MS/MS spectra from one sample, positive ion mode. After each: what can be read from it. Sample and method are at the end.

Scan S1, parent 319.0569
319.0570 100 C10H20N2NaO2S3+ (precursor)
187.0091 45
100.0752 11 C5H10NO+
255.1132 10 C10H20N2NaO2S+ loss of S2
188.0170 10 C5H11NNaOS2+
155.0371 5
154.0293 2 C5H9NNaOS+
248.0202 2 C7H15NNaOS3+ loss of C3H5NO
72.0441 1
218.9809 1
256.1164 1
95.0700 1
Assignment: Likely formula C10H20N2O2S3 ([M+Na]+, ion C10H20N2NaO2S3+). Confidence 0.80. Retention time: 8.2 min.
Candidates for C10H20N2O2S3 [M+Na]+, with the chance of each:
  CCN(CC)C(=O)SSSC(=O)N(CC)CC (in silico), p=0.20
  something else, p=0.80

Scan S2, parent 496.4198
71.0851 100 C5H11+
117.0906 58 C6H13O2+
59.0498 28 C3H7O+
57.0705 24 C4H9+
133.0856 22
113.1322 16 C8H17+
89.0588 16
97.1011 12 C7H13+
175.1327 11 C9H19O3+
59.0467 10
57.0676 9
111.1167 8 C8H15+
101.0961 8 C6H13O+
283.1755 8
177.1123 8
171.1745 7 C11H23O+
229.2147 4 C14H29O2+
275.9294 4
69.0700 4
289.2476 4
407.2982 4
87.0438 4
385.7471 4
185.9266 3
106.0960 3
76.8868 3
75.0719 3
100.0046 3
107.0294 3
Assignment: Likely formula C26H54O7 ([M+NH4]+, ion C26H58NO7+). Class: Organooxygen compounds. Confidence 0.89. Retention time: 10.6 min.
Candidates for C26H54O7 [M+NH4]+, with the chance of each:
  CCCCCCCCOCC(C)OCC(C)OCC(C)OCC(C)OCC(C)OCC(C)O (in silico), p=0.14
  CCCCC(CC)COCC(C)OCC(C)OCC(C)OCC(C)OCC(C)OCC(C)O (in silico), p=0.06
  CCCCCCCCOC(C)COC(C)COC(C)COC(C)COC(C)COC(C)CO, p=0.04
  something else, p=0.76

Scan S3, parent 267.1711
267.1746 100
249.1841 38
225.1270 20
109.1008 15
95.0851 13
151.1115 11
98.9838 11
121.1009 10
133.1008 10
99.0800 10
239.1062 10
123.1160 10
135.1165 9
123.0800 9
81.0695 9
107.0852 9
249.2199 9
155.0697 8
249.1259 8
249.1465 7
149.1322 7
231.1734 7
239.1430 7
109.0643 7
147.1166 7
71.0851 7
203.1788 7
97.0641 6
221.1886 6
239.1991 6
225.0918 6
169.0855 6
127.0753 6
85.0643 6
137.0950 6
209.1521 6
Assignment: Fragments with one fitting formula: 169.0855 C9H13O3+, 155.0697 C8H11O3+, 151.1115 C10H15O+, 149.1322 C11H17+, 147.1166 C11H15+, 135.1165 C10H15+, 133.1008 C10H13+, 123.1160 C9H15+, 123.0800 C8H11O+, 121.1009 C9H13+, 109.1008 C8H13+, 109.0643 C7H9O+, 107.0852 C8H11+, 99.0800 C6H11O+, 97.0641 C6H9O+, 95.0851 C7H11+, 85.0643 C5H9O+, 81.0695 C6H9+, 71.0851 C5H11+. Retention time: 9.2 min.

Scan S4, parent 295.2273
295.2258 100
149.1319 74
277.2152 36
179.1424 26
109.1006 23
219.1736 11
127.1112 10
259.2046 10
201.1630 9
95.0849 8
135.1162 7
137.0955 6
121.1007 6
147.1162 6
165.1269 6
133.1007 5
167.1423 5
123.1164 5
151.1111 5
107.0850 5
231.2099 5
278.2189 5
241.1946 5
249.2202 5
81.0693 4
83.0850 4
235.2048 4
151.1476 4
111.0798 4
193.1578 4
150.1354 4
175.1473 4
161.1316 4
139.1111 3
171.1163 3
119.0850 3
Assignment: Fragments with one fitting formula: 167.1423 C11H19O+, 165.1269 C11H17O+, 151.1476 C11H19+, 151.1111 C10H15O+, 149.1319 C11H17+, 147.1162 C11H15+, 137.0955 C9H13O+, 135.1162 C10H15+, 133.1007 C10H13+, 127.1112 C8H15O+, 123.1164 C9H15+, 121.1007 C9H13+, 111.0798 C7H11O+, 109.1006 C8H13+, 107.0850 C8H11+, 95.0849 C7H11+, 83.0850 C6H11+, 81.0693 C6H9+. Retention time: 9.1 min.

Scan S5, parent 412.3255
103.0748 100 C5H11O2+
59.0488 78 C3H7O+
87.0799 75 C5H11O+
145.1217 51 C8H17O2+
161.1169 36 C8H17O3+
117.0905 26 C6H13O2+
219.1579 14 C11H23O4+
101.0952 13 C6H13O+
101.0588 11 C5H9O2+
412.3198 11
349.1956 10
207.0984 8
115.0742 8 C6H11O2+
323.1447 8
179.0662 7
95.0845 7 C7H11+
184.1319 7 C10H18NO2+
135.0784 6
207.1342 6
137.0952 6 C9H13O+
407.9961 6
221.1136 6
83.0852 6 C6H11+
177.0882 6
109.0998 6 C8H13+
277.1416 5
349.2341 5
181.0470 5
265.1408 5
137.0568 5
209.0791 4
172.1637 4
184.0713 4
203.1618 4
249.1061 4
293.1788 4
Assignment: Likely formula C20H42O7 ([M+NH4]+, ion C20H46NO7+). Class: Organooxygen compounds. Confidence 0.83. Retention time: 7.9 min.
Candidates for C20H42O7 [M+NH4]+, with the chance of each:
  CCOCC(C)OCC(C)OCC(C)OCC(C)OCC(C)OCC(C)O, p=0.41
  CCOC(C)COC(C)COC(C)COC(C)COC(C)COC(C)CO, p=0.25
  something else, p=0.34

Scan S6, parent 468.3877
89.0591 100
133.0854 83
177.1113 24
71.0851 17 C5H11+
85.1006 17 C6H13+
283.1733 11 C12H27O7+
107.0697 8 C4H11O3+
57.0701 7 C4H9+
151.0958 5 C6H15O4+
239.1478 5 C10H23O6+
195.1220 5 C8H19O5+
99.1163 4 C7H15+
97.1007 4 C7H13+
257.2463 4 C16H33O2+
117.0904 4 C6H13O2+
111.1164 4
130.0858 4
73.0643 3
87.0441 3
113.1316 3
169.1945 3
451.3645 3
Assignment: Tentatively Hexaethylene glycol monododecyl ether, CCCCCCCCCCCCOCCOCCOCCOCCOCCOCCO or a related isomer (C24H50O7, [M+NH4]+). Class: Organooxygen compounds. Confidence 0.57. Retention time: 10.7 min.
Candidates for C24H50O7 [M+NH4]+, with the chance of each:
  Hexaethylene glycol monododecyl ether, CCCCCCCCCCCCOCCOCCOCCOCCOCCOCCO, p=0.57
  something else, p=0.43

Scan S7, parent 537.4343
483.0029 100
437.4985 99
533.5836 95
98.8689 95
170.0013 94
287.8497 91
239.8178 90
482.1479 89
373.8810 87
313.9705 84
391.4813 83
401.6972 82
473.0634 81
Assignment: Best ion formula, uncertain: C29H61O8+. A better scan would help confirm this. Retention time: 10.8 min.

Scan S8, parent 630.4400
101.0591 100 C5H9O2+
131.0697 48 C6H11O3+
59.0497 13 C3H7O+
87.0435 11 C4H7O2+
117.0901 9 C6H13O2+
103.0748 9 C5H11O2+
133.0851 8 C6H13O3+
115.0749 7 C6H11O2+
89.0595 5 C4H9O2+
103.0385 5 C4H7O3+
175.1325 5 C9H19O3+
59.0467 4
111.1165 4
189.1123 3
538.0127 3
180.1394 2
233.1737 2
199.8551 2
Assignment: Likely formula C30H60O12 ([M+NH4]+, ion C30H64NO12+). Confidence 0.75. Retention time: 8.4 min.

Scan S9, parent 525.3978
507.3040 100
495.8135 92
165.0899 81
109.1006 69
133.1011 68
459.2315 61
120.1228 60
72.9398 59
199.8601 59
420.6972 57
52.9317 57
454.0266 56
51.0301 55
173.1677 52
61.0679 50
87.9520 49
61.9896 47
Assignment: Best ion formula, uncertain: C27H57O9+. A better scan would help confirm this. Retention time: 9.3 min.

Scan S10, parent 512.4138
89.0591 100 C4H9O2+
133.0853 88 C6H13O3+
177.1115 23 C8H17O4+
85.1006 18 C6H13+
71.0851 17 C5H11+
107.0697 9 C4H11O3+
57.0701 8 C4H9+
117.0905 7 C6H13O2+
327.1992 5 C14H31O8+
73.0643 4 C4H9O+
257.2460 4 C16H33O2+
111.1163 4
99.1162 4
283.1748 4
113.1320 3
87.0438 3
169.1943 3
239.1479 3
130.0852 3
97.1004 3
131.0698 2
151.0958 2
Assignment: Tentatively Dodecylheptaglycol, CCCCCCCCCCCCOCCOCCOCCOCCOCCOCCOCCO or a related isomer (C26H54O8, [M+NH4]+). Class: Organooxygen compounds. Confidence 0.69. Retention time: 10.8 min.
Candidates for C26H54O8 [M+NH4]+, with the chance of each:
  Dodecylheptaglycol, CCCCCCCCCCCCOCCOCCOCCOCCOCCOCCOCCO, p=0.69
  something else, p=0.31

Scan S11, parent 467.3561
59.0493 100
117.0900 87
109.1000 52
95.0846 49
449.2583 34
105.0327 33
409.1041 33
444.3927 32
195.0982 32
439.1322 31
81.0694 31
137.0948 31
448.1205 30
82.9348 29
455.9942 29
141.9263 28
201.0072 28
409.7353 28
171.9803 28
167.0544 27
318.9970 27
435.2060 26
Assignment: The ion is C24H51O8+. This ion alone may not settle the call. Retention time: 9.0 min.

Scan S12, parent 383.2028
383.2028 100 C18H32NaO7+ (precursor)
327.1405 15 C14H24NaO7+ loss of C4H8
267.1197 8 C12H20NaO5+
281.1353 4 C13H22NaO5+
328.1439 3
268.1230 1
282.1386 1
253.0673 1 C10H14NaO6+
207.0621 1 C9H12NaO4+
225.0728 1
Assignment: [M+Na]+ of C18H32O7, probably Tributyl citrate, CCCCOC(=O)CC(O)(CC(=O)OCCCC)C(=O)OCCCC. Class: Carboxylic acids and derivatives. Confidence 0.86. Retention time: 9.7 min.
Candidates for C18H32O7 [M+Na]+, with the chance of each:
  Tributyl citrate, CCCCOC(=O)CC(O)(CC(=O)OCCCC)C(=O)OCCCC, p=0.86
  tris(2-methylpropyl) 2-hydroxypropane-1,2,3-tricarboxylate, CC(C)COC(=O)CC(O)(CC(=O)OCC(C)C)C(=O)OCC(C)C, p=0.06
  something else, p=0.08

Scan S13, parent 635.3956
635.3947 100 C30H60NaO12+ (precursor)
563.3741 25 C27H56NaO10+ loss of C3H4O2
564.3775 9
565.3829 1
287.1461 1
345.1869 1
Assignment: Likely formula C30H60O12 ([M+Na]+, ion C30H60NaO12+). This ion alone may not settle the call. Confidence 0.90. Retention time: 8.3 min.

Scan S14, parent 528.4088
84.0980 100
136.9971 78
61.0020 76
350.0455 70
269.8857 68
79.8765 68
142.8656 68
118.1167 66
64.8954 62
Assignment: The ion is C26H58NO9+. A better scan would help confirm this. Retention time: 8.9 min.

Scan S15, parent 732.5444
117.0904 100 C6H13O2+
59.0495 66 C3H7O+
175.1321 25 C9H19O3+
59.0466 13
115.0749 10 C6H11O2+
233.1729 7 C12H25O4+
99.0799 7 C6H11O+
101.0958 5 C6H13O+
57.0340 3
Assignment: [M+NH4]+ of C36H74O13, probably PPG (12), CC(O)COC(C)COC(C)COC(C)COC(C)COC(C)COC(C)COC(C)COC(C)COC(C)COC(C)COC(C)CO. Class: Organooxygen compounds. Confidence 0.88. Retention time: 9.0 min.
Candidates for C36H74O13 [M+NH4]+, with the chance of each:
  PPG (12), CC(O)COC(C)COC(C)COC(C)COC(C)COC(C)COC(C)COC(C)COC(C)COC(C)COC(C)COC(C)CO, p=0.88
  something else, p=0.12

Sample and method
Source given for the study: environmental samples
Instrument: LTQ Orbitrap Elite
Preparation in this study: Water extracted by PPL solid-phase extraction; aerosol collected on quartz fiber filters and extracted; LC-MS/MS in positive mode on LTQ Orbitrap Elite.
Material: aerosol
Method: LC-MS/MS positive mode, LTQ Orbitrap Elite
Setting: coastal air
Latitude and longitude as deposited: 32.58 N, 117.13 W
Site: Imperial Beach
Project: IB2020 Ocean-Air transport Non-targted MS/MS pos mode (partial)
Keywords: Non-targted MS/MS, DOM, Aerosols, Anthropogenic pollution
